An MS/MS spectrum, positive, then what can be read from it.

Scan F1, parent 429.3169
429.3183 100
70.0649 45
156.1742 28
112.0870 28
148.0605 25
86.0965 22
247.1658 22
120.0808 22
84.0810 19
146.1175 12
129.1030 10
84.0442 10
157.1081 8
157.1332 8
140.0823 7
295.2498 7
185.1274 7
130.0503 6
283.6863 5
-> Small ions: 156.1742 C10H22N+, 148.0605 C5H10NO4+, 112.0870 C5H10N3+, 86.0965 C5H12N+, 70.0649 C4H8N+. Possible markers: 86.0965 (leucine or isoleucine immonium), 70.0649 (proline immonium). No confident formula. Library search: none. RT = 6.8 min

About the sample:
Organism or sample type: Pseudoalteromonas
MS platform: impact II
Extract: dried (lyophilized) material
Material: bacterial culture from coral isolate
Tags: microbeMAAST, Burkholderia, Virbrio
